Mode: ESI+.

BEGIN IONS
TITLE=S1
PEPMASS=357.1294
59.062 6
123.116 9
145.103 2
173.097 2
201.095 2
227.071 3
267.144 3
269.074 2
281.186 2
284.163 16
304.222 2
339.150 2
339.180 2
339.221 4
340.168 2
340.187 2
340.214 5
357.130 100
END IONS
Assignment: Low-mass fragments fit 123.116 C9H15+. Formula: undetermined. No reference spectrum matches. RT 0.4 min.

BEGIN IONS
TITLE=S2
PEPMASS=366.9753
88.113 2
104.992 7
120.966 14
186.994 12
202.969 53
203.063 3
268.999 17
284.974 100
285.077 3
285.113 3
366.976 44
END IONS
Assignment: Reads as inorganic or metal-containing ion. RT 0.4 min.

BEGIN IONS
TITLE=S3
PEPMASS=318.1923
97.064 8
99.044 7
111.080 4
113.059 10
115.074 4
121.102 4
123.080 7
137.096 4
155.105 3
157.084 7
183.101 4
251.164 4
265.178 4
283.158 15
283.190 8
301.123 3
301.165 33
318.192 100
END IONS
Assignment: Best ion formula, uncertain: C15H28NO6+. The call may need more than this one scan. RT 0.5 min.
Peak formulas, by exact mass: 318.192 precursor | 301.165 C15H25O6+ (NH3 lost) | 183.101 C10H15O3+ | 137.096 C9H13O+ | 123.080 C8H11O+ | 121.102 C9H13+ | 115.074 C6H11O2+ | 113.059 C6H9O2+ | 111.080 C7H11O+ | 99.044 C5H7O2+ | 97.064 C6H9O+

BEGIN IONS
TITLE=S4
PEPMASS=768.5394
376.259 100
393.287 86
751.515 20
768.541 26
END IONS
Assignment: Tentatively CC(C)(C)C(=O)Nc1cc(NC(=O)C(C)(C)C)cc(NC(=O)C(C)(C)C)c1 (C21H33N3O3, [2M+NH4]+). Another ion of the same compound would help confirm this. RT 0.7 min.
Peak formulas, by exact mass: 768.541 precursor | 751.515 C42H67N6O6+ (NH3 lost) | 393.287 C21H37N4O3+ | 376.259 C21H34N3O3+

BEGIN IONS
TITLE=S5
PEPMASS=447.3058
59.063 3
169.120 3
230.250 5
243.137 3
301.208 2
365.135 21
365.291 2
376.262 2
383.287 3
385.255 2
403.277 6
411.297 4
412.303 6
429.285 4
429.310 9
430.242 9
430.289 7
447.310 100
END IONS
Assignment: Formula: undetermined. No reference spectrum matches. RT 0.8 min.

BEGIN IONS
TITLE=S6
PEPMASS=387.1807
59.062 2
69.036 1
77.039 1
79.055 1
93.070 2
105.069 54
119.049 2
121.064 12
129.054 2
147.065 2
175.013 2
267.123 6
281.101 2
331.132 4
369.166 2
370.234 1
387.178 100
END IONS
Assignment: C22H27O6+; most likely C22H26O6 as [M+H]+. No structure assigned. RT 0.7 min.
Structure candidates for C22H26O6 [M+H]+, most likely first: Cc1ccc(C2OC3COC(c4ccc(C)cc4)OC3C(C(O)CO)O2)cc1: 0.51 | Cc1ccc(C2OCC(C(O)C(O)C3COC(c4ccc(C)cc4)O3)O2)cc1: 0.05 | something else: 0.44
Peak formulas, by exact mass: 387.178 precursor | 281.101 C14H17O6+ | 267.123 C14H19O5+ | 147.065 C6H11O4+ | 121.064 C8H9O+ | 119.049 C8H7O+ | 105.069 C8H9+

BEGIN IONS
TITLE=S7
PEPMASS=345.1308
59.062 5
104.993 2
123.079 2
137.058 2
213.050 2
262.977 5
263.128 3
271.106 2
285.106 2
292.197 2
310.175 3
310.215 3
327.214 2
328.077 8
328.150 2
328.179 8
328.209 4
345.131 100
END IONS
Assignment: Formula: undetermined. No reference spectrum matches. RT 0.4 min.

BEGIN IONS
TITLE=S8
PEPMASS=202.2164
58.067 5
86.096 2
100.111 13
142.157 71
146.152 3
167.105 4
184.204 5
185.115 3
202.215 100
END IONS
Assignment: Best ion formula, uncertain: C12H28NO+. The call may need more than this one scan. RT 0.5 min.

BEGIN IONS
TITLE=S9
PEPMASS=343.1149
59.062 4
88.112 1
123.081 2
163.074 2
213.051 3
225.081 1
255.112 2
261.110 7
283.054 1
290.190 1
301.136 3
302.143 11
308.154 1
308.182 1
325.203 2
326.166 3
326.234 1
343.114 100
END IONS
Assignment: Best ion formula, uncertain: C17H20NaO6+. RT 0.4 min.

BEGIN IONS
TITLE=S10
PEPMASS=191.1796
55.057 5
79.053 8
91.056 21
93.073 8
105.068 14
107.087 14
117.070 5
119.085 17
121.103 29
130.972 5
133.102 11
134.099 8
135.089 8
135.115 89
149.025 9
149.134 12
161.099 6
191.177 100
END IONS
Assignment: Low-mass fragments fit 133.102 C10H13+, 119.085 C9H11+. Formula: undetermined. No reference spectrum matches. RT 0.8 min.

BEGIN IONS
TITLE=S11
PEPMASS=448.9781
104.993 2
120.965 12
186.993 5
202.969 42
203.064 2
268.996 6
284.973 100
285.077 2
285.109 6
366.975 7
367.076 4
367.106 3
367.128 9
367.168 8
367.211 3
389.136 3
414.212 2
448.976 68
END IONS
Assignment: Reads as inorganic or metal-containing ion. RT 0.4 min.

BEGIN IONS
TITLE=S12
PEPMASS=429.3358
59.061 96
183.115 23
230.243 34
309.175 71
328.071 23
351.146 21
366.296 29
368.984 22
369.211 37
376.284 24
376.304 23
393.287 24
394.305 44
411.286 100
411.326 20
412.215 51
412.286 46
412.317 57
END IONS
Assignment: Precursor loses H2O to 411.326. Low-mass fragments fit 59.061 C2H7N2+. Formula: undetermined. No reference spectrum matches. RT 0.8 min.

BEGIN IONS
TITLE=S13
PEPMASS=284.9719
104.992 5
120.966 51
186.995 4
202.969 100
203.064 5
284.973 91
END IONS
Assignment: Reads as inorganic or metal-containing ion. RT 0.4 min.

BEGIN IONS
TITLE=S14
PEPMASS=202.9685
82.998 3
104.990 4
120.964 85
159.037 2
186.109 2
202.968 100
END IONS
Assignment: Likely salt cluster ion: C4H6O4Na2K+. RT 0.4 min.

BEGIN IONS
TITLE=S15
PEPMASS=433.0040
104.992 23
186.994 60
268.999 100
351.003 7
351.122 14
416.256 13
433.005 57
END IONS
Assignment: Likely salt cluster ion: C10H15O10Na6+. RT 0.4 min.

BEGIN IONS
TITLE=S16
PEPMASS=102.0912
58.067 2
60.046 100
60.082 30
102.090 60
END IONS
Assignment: Best ion formula, uncertain: C5H12NO+. RT 0.3 min.

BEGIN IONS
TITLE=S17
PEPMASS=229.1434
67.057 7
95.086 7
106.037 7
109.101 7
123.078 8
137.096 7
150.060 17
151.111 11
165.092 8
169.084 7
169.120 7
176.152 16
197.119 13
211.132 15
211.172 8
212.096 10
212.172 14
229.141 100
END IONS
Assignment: Precursor loses H2O to 211.132. Low-mass fragments fit 109.101 C8H13+, 95.086 C7H11+. Formula: undetermined. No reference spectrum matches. RT 0.5 min.

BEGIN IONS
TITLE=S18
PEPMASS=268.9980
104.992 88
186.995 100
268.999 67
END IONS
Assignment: Likely salt cluster ion: C6H9O6Na4+. RT 0.4 min.

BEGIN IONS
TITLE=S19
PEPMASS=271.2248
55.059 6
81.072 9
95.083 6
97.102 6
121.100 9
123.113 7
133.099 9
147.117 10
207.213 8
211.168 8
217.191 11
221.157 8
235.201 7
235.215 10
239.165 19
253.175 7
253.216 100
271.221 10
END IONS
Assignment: Formula: undetermined. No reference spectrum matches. RT 0.7 min.

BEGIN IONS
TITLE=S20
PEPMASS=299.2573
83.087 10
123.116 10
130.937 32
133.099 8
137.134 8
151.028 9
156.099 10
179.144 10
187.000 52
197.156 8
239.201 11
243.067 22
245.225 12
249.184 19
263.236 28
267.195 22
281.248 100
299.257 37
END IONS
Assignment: Composition C18H35O3+; not identified further. RT 0.9 min.

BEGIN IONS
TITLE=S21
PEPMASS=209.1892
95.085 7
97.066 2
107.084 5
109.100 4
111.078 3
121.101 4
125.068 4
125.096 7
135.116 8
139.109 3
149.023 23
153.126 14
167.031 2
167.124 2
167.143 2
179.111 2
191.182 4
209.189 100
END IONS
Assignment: Composition C14H25O+; not identified further. Another ion of the same compound would help confirm this. RT 0.8 min.

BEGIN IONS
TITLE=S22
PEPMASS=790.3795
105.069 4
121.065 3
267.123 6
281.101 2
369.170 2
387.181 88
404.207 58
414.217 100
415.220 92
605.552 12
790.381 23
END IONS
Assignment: C44H56NO12+; most likely C22H26O6 as [2M+NH4]+. No structure assigned. Another ion of the same compound would help confirm this. RT 0.6 min.
Peak formulas, by exact mass: 790.381 precursor | 414.217 C28H30O3+• | 404.207 C22H30NO6+ | 387.181 C22H27O6+ | 267.123 C14H19O5+ | 105.069 C8H9+

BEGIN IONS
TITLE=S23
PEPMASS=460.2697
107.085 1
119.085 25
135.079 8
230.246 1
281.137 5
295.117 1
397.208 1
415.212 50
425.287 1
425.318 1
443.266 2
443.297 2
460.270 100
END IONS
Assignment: Best ion formula, uncertain: C26H38NO6+. RT 0.7 min.
Peak formulas, by exact mass: 460.270 precursor | 415.212 C24H31O6+ (C2H7N lost) | 281.137 C15H21O5+ | 135.079 C9H11O+ | 119.085 C9H11+

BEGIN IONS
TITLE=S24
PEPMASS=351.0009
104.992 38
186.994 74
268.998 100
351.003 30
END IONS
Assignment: Likely salt cluster ion: C8H12O8Na5+. RT 0.4 min.

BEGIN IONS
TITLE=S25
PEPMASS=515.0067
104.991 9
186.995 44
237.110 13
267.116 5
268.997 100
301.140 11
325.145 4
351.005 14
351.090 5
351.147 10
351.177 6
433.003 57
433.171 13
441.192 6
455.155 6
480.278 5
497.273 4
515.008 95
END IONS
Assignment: Likely salt cluster ion: C12H18O12Na7+. RT 0.4 min.

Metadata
Species: Mus musculus
Study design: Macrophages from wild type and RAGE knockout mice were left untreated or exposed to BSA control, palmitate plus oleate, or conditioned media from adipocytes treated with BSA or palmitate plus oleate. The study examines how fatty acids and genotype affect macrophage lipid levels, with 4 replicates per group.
Treatment: adipocyte conditioned medium, BSA
Material: macrophages
Genotype: RAGE knockout
Method: QTOF positive mode
Study: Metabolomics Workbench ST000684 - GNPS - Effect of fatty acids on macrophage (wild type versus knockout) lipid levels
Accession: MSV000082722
